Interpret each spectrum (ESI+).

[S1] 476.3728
149.0597 208 C9H9O2+
151.0744 999 C9H11O2+
152.0789 65
163.0743 89 C10H11O2+
177.0909 87 C11H13O2+
190.9625 36
191.1059 230 C12H15O2+
192.1087 41
205.1213 46 C13H17O2+
275.1989 43 C18H27O2+
373.3128 280
374.3149 96
Annotation?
Ion formula probably C29H50NO4+. RT = 7.7 min

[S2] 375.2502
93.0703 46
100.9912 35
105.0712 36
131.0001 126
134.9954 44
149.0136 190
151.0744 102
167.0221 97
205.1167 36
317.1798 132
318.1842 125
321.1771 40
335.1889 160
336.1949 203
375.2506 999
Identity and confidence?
The ion is C21H36NaO4+. This ion alone may not settle the call. RT = 7.7 min

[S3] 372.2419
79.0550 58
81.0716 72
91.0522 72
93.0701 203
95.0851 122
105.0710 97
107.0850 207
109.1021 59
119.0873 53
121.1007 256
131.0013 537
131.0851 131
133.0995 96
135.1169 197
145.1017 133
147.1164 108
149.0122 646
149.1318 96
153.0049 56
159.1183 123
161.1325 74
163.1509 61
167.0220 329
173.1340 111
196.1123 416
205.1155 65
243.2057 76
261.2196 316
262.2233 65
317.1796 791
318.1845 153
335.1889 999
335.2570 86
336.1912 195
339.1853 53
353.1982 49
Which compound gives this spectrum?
Fragments with one fitting formula: 161.1325 C12H17+, 149.1318 C11H17+, 147.1164 C11H15+, 145.1017 C11H13+, 135.1169 C10H15+, 131.0851 C10H11+, 121.1007 C9H13+, 107.0850 C8H11+, 95.0851 C7H11+, 93.0701 C7H9+, 79.0550 C6H7+. RT = 7.7 min

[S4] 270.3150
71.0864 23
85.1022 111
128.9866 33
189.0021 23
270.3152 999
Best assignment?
The ion is C18H40N+. RT = 7.8 min

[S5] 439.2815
81.0729 29
95.0889 27
98.9855 228
109.1036 24
121.1017 24
127.0150 272 C2H8O4P+
155.0101 392 C3H8O5P+
183.0418 443 C5H12O5P+
184.0420 28
201.0488 61
239.2362 35
313.2735 999 C19H37O3+ (C2H7O4P lost)
314.2752 261
339.2907 74 C21H39O3+ (H5O4P lost)
340.2903 31
What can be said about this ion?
Tentatively CCCCCCCCCCCCCCCC(=O)OCC(O)COP(=O)(O)OCC or a related isomer (C21H43O7P, [M+H]+). RT = 7.9 min.
Structure candidates for C21H43O7P [M+H]+, most likely first: CCCCCCCCCCCCCCCC(=O)OCC(O)COP(=O)(O)OCC (0.69); CCCCCCCCCCCCCCCC(=O)OCC(O)COP(=O)(OC)OC (0.07); not listed (0.24)

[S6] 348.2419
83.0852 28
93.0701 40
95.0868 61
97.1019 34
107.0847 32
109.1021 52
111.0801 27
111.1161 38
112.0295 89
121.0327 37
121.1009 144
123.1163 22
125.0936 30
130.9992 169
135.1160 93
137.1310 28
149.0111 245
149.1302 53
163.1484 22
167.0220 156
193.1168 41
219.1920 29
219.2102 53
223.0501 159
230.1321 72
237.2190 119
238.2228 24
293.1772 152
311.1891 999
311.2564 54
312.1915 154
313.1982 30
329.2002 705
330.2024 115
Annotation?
Fragments with one fitting formula: 135.1160 C10H15+, 121.1009 C9H13+. RT = 7.9 min

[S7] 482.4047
89.0609 358
133.0853 999
149.0987 87
177.1109 463
195.1220 102 C8H19O5+
239.1472 126
283.1742 692 C12H27O7+ (C13H29N lost)
284.1796 95
337.2074 147
480.3219 121
480.5173 131
What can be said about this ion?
C25H56NO7+; most likely C25H52O7 as [M+NH4]+. No structure assigned. Likely class: Organooxygen compounds. A better scan would help confirm this. RT = 8.1 min.
Structure candidates for C25H52O7 [M+NH4]+, most likely first: CCCCCCCCCCCCCOCCOCCOCCOCCOCCOCCO (0.45); not listed (0.55)

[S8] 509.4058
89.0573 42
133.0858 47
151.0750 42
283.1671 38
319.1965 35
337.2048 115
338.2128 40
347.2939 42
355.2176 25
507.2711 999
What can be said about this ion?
Ion formula probably C27H57O8+. This ion alone may not settle the call. Much of the strong signal is not assigned to this ion. RT = 8.1 min

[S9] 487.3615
85.0644 31 C5H9O+
91.0568 23
104.0638 19
127.0746 24 C7H11O2+
133.1011 252 C10H13+
134.1042 32
149.0951 68 C10H13O+
487.3612 999 C25H52NaO7+ (precursor)
What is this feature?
Ion formula probably C25H52NaO7+. This ion alone may not settle the call. RT = 8.2 min

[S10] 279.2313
67.0564 218
69.0737 37
79.0545 171 C6H7+
81.0711 851
82.0761 38
83.0870 56
93.0696 126 C7H9+ (C11H22O2 lost)
95.0859 999 C7H11+ (C11H20O2 lost)
96.0890 98
105.0704 59 C8H9+ (C10H22O2 lost)
107.0846 112 C8H11+ (C10H20O2 lost)
109.1012 696 C8H13+ (C10H18O2 lost)
110.1038 62
119.0862 57 C9H11+ (C9H20O2 lost)
121.1007 129 C9H13+ (C9H18O2 lost)
123.0820 41
123.1159 270 C9H15+ (C9H16O2 lost)
124.1185 72
131.0832 100
133.0978 68
135.0952 40
135.1162 132 C10H15+ (C8H16O2 lost)
137.1328 187 C10H17+ (C8H14O2 lost)
145.1020 86 C11H13+ (C7H18O2 lost)
147.1173 63 C11H15+ (C7H16O2 lost)
149.0982 49
149.1313 73 C11H17+ (C7H14O2 lost)
159.1182 73
161.1312 52
163.1474 62 C12H19+ (C6H12O2 lost)
173.1309 71
187.1502 61
191.1410 57
195.1369 42 C12H19O2+ (C6H12 lost)
243.2131 34
279.2301 127 C18H31O2+ (precursor)
Which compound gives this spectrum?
Likely the lipid FA 18:3 (C18H30O2, [M+H]+). RT = 8.2 min

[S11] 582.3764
155.0122 89
159.1151 44
173.0226 159
184.0707 102
301.2106 84
323.3296 59 C22H43O+
365.1065 56
397.3674 999 C25H49O3+ (C3H8NO6P lost)
398.3709 325
399.3729 89
410.3618 127 C25H48NO3+ (C3H9O6P lost)
477.3346 72 C25H50O6P+ (C3H7NO3 lost)
558.0159 88
What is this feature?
Tentatively the lipid LPS 22:0 (C28H56NO9P, [M+H]+). RT = 8.9 min

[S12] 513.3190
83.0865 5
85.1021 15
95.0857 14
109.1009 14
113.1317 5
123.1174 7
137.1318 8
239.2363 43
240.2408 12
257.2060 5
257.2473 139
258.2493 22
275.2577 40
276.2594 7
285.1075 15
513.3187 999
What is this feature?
Ranked ion formulas (unconfirmed): C31H45O6+ 0.12. Fragments with one fitting formula: 137.1318 C10H17+, 123.1174 C9H15+, 109.1009 C8H13+, 95.0857 C7H11+. RT = 8.9 min

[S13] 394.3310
85.1024 24
97.0289 22
109.1015 33 C8H13+
121.0519 56
121.1015 36 C9H13+
124.0390 738 C6H6NO2+
125.0417 62
126.0563 24
138.0536 31
142.0492 422 C6H8NO3+
143.0509 50
147.1162 43 C11H15+
159.1168 35 C12H15+
161.1319 58 C12H17+
175.1449 24
376.3163 140
377.3262 39
394.3322 999 C24H44NO3+ (precursor)
What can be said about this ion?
Ion formula probably C24H44NO3+. RT = 9.2 min

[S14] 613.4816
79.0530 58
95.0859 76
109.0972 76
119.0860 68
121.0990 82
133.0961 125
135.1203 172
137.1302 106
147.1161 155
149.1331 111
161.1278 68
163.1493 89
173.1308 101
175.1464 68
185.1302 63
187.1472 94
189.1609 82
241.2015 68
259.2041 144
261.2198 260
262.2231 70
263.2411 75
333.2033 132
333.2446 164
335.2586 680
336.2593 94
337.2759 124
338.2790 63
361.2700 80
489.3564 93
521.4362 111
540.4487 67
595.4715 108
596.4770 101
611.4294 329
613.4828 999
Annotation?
C39H65O5+; most likely C39H64O5 as [M+H]+. No structure assigned. RT = 9.2 min

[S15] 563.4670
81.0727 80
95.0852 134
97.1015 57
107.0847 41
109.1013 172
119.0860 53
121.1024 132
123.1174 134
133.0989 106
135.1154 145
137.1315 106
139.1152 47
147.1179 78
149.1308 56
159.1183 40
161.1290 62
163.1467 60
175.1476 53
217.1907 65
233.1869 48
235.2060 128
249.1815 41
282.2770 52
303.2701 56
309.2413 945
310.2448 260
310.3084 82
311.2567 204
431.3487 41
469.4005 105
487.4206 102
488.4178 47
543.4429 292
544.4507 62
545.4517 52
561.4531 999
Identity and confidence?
C35H63O5+; most likely C35H62O5 as [M+H]+. No structure assigned. RT = 9.3 min

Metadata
Source given for the study: food metagenome
MS platform: maXis
Study design: Global FoodOmics survey of fruit and vegetable metabolomes from many different foods, extracted with ethanol and profiled by untargeted LC-MS/MS. Each food item is a separate sample, with blanks and a standard mix as controls.
Material: mango
Extract: ethanol
Method: dilution 1x
Dataset: GFOP - Food - Plate16 fruit/veg
Tags: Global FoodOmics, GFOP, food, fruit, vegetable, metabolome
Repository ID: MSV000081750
